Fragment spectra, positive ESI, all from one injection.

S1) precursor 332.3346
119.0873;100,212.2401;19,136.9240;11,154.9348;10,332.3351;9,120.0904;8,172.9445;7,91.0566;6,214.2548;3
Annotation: Likely dodecyl-[(4-ethylphenyl)methyl]-dimethylazanium, CCCCCCCCCCCC[N+](C)(C)Cc1ccc(CC)cc1 or a close isomer (C23H42N, [M]+). Estimated probability 0.71. RT = 6.8 min.
Annotated peaks: 332.3351: C23H42N+ (precursor); 212.2401: C14H30N+ (loss of C9H12); 119.0873: C9H11+
Chance of each structure for C23H42N [M]+: dodecyl-[(4-ethylphenyl)methyl]-dimethylazanium, CCCCCCCCCCCC[N+](C)(C)Cc1ccc(CC)cc1: 0.71; other: 0.29

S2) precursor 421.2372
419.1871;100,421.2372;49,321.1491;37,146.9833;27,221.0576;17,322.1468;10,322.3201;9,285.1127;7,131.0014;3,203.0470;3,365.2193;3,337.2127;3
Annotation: Composition C18H39NaO7P+; not identified further. Much of the strong signal is not assigned to this ion. RT = 6.8 min

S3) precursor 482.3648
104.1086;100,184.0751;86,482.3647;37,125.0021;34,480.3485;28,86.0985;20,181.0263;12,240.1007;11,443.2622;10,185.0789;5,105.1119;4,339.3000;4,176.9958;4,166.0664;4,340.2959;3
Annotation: Likely the lipid LPC O-16:0 (C24H52NO6P, [M+H]+). Estimated probability 0.75. RT = 6.9 min.
Annotated peaks: 482.3647: C24H53NO6P+ (precursor); 240.1007: C8H19NO5P+; 184.0751: C5H15NO4P+; 181.0263: C5H10O5P+; 104.1086: C5H14NO+

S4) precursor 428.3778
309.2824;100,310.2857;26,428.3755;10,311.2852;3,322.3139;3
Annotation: Tentatively CCCCCCCCC=CCCCCCCCC(=O)OCC[N+](C)(CCO)CCO or a related isomer (C25H50NO4, [M]+). Estimated probability 0.59. RT = 6.9 min.
Annotated peaks: 428.3755: C25H50NO4+ (precursor); 309.2824: C20H37O2+ (loss of C5H13NO2)
Chance of each structure for C25H50NO4 [M]+: CCCCCCCCC=CCCCCCCCC(=O)OCC[N+](C)(CCO)CCO: 0.59; other: 0.41

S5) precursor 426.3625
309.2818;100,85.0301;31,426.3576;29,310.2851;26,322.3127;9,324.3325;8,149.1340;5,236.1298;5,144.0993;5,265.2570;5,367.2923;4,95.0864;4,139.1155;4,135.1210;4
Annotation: Best ion formula, uncertain: C25H48NO4+. Estimated probability 0.77. RT = 6.9 min.
Annotated peaks: 426.3576: C25H48NO4+ (precursor); 322.3127: C21H40NO+ (loss of C4H8O3); 309.2818: C20H37O2+ (loss of C5H11NO2); 149.1340: C11H17+; 95.0864: C7H11+; 85.0301: C4H5O2+

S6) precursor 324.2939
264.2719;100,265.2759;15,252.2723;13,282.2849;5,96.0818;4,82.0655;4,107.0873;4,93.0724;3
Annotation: A weak lead: Cer 20:1;O2, C20H39NO3, [M+H-H2O]+. This scan alone may not settle the call. Estimated probability 0.61. RT = 7.1 min.
Annotated peaks: 264.2719: C18H34N+ (loss of C2H4O2); 107.0873: C8H11+; 96.0818: C6H10N+; 82.0655: C5H8N+

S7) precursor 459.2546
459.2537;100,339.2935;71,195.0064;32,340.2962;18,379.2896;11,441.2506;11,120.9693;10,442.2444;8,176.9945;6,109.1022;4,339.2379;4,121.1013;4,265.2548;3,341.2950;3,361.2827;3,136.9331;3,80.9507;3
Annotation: Best ion formula, uncertain: C21H41NaO7P+. This scan alone may not settle the call. RT = 7.2 min

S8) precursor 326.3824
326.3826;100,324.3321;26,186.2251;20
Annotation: Best ion formula, uncertain: C22H48N+. This scan alone may not settle the call. RT = 7.2 min

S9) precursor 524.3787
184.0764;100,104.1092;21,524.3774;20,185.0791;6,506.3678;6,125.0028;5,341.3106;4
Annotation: Composition C26H55NO7P+; not identified further. This scan alone may not settle the call. Estimated probability 0.92. RT = 7.3 min.
Annotated peaks: 524.3774: C26H55NO7P+ (precursor); 506.3678: C26H53NO6P+ (loss of H2O); 184.0764: C12H10NO+

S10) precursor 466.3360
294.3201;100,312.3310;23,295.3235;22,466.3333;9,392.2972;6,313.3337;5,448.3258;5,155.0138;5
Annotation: Best ion formula, uncertain: C23H49NO6P+. This scan alone may not settle the call. RT = 7.3 min

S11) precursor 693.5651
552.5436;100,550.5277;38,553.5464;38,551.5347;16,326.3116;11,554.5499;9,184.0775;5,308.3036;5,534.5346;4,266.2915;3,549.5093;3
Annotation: Reads as inorganic or metal-containing ion. Estimated probability 0.80. RT = 7.5 min

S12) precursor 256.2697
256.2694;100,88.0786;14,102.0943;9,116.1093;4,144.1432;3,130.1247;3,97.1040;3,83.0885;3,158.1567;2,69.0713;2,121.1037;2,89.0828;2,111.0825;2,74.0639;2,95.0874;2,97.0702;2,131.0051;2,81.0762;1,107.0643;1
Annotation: Unassigned. RT = 7.9 min

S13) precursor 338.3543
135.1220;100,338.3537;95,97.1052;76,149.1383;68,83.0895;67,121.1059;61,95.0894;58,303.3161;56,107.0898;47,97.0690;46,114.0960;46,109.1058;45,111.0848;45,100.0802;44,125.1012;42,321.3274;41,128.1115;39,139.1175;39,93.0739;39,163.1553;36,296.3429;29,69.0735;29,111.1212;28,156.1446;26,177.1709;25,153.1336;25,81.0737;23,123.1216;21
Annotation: Neutral losses: NH3 to 321.3274, H2O + NH3 to 303.3161, C2H2O to 296.3429. RT = 9.2 min

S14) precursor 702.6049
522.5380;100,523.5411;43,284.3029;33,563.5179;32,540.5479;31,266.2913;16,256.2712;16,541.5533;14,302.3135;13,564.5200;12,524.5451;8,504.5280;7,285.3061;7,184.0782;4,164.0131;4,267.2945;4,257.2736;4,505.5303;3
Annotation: Neutral losses: C6H10O5 to 540.5479, C6H12O6 to 522.5380. RT = 10.0 min

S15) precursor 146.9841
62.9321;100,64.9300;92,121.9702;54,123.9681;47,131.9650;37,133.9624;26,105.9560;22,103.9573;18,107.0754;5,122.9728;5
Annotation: Reads as inorganic or metal-containing ion. Estimated probability 0.80. RT = 10.6 min

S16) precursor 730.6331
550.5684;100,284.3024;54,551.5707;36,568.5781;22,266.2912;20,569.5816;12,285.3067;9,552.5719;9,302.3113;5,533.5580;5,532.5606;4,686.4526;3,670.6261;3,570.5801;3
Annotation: Neutral losses: C6H10O5 to 568.5781, C6H12O6 to 550.5684. RT = 10.6 min

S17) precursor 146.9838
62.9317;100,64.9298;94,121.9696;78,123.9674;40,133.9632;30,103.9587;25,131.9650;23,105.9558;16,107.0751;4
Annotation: Reads as inorganic or metal-containing ion. Estimated probability 0.80. RT = 11.1 min

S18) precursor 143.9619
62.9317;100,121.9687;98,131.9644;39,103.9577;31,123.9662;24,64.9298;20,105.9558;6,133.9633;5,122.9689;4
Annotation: Reads as inorganic or metal-containing ion. Estimated probability 0.80. RT = 11.6 min

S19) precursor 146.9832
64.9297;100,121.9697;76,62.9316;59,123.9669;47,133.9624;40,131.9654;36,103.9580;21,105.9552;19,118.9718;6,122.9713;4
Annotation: Reads as inorganic or metal-containing ion. Estimated probability 0.80. RT = 11.6 min

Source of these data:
Organism or sample type: Homo sapiens
Acquired on: maXis
Extract: methanol
Time: time point 4
Material: saliva
Study: SEED - Saliva Metabolomics
